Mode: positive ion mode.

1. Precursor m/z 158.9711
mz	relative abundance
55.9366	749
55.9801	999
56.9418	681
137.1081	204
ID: Reads as inorganic or metal-containing ion. It comes off at 1780 s. Energy setting: 20.

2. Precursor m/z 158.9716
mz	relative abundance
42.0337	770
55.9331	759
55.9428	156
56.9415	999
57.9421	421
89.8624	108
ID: Reads as inorganic or metal-containing ion. It comes off at 1782 s. Energy setting: 20.

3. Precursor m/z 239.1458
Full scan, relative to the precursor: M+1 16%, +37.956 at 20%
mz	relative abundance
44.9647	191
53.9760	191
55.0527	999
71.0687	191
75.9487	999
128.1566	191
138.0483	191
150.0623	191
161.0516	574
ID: Ion formula C10H23O6+; adduct and structure open. This scan alone may not settle the call. Some main peaks are unassigned, so the spectrum may be mixed. It comes off at 1781 s. Energy setting: 20.

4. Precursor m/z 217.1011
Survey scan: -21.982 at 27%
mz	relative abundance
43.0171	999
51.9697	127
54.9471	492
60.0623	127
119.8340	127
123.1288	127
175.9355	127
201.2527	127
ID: Reads as inorganic or metal-containing ion. This scan alone may not settle the call. It comes off at 1781 s. Energy setting: 20.

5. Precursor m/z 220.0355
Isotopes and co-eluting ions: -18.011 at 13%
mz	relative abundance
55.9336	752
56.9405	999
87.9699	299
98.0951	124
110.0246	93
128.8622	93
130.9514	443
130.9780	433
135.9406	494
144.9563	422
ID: Reads as inorganic or metal-containing ion. It comes off at 1782 s. Energy setting: 20.

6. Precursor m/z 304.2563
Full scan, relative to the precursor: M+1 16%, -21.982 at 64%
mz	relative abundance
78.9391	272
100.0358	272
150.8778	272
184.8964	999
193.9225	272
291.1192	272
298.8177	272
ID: Ion formula probably C18H35NNaO+. This ion alone may not settle the call. Some main peaks are unassigned, so the spectrum may be mixed. It comes off at 1780 s. Energy setting: 20.

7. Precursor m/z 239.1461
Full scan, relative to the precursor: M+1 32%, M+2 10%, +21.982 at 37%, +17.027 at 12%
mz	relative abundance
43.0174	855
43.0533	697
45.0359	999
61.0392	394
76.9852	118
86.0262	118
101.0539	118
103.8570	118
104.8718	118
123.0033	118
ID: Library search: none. No confident formula. Small ions: 43.0533 C3H7+, 43.0174 C2H3O+. It comes off at 1782 s. Energy setting: 20.

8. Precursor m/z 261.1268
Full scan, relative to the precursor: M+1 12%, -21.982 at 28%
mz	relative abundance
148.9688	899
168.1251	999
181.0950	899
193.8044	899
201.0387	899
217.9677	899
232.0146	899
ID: Ion formula C10H22NaO6+; adduct and structure open. This ion alone may not settle the call. Some main peaks are unassigned, so the spectrum may be mixed. It comes off at 1781 s. Energy setting: 20.

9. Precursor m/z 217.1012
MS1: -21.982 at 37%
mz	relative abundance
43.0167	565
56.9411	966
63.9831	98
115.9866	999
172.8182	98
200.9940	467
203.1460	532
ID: Reads as inorganic or metal-containing ion. This scan alone may not settle the call. It comes off at 1781 s. Energy setting: 20.

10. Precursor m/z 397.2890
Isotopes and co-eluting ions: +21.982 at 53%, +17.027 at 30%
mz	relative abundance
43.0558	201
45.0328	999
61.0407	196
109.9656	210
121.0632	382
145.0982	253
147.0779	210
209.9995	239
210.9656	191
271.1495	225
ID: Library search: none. No confident formula. Small ions: 45.0328 C2H5O+, 43.0558 C3H7+. It comes off at 1781 s. Energy setting: 20.

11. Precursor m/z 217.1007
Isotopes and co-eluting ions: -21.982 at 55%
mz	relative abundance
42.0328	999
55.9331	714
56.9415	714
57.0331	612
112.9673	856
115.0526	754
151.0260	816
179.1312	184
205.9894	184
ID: Reads as inorganic or metal-containing ion. This scan alone may not settle the call. It comes off at 1782 s. Energy setting: 20.

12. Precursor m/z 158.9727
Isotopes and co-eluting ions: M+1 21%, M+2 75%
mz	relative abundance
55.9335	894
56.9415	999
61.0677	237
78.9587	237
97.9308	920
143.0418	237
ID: Reads as inorganic or metal-containing ion. It comes off at 1781 s. Energy setting: 20.

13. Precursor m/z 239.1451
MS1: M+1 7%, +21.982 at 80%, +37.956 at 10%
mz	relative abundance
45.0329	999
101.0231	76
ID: C10H23O6+; most likely C10H22O6 as [M+H]+. No structure assigned. This scan alone may not settle the call. It comes off at 1782 s. Energy setting: 20.
Possible structures for C10H22O6 [M+H]+ (probability): 0.27 pentaethylene glycol, OCCOCCOCCOCCOCCO; 0.73 none of these

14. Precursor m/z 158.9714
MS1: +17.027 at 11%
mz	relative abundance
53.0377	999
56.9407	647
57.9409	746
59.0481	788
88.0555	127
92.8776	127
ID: Reads as inorganic or metal-containing ion. This scan alone may not settle the call. It comes off at 1782 s. Energy setting: 20.

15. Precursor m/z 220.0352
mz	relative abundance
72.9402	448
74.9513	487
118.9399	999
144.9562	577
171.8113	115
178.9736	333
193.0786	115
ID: Reads as inorganic or metal-containing ion. It comes off at 1782 s. Energy setting: 20.

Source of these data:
Organism or sample type: Homo sapiens
Acquired on: Bruker TIMS tof MS
Sample metadata: material: urine; extract: untreated raw urine; chromatography: Reversed phase; Bruker Intensity Solo 1.8 C18-2 (2.1 × 100 mm 1.8 μm 90 Å); sample source: Urine
Dataset: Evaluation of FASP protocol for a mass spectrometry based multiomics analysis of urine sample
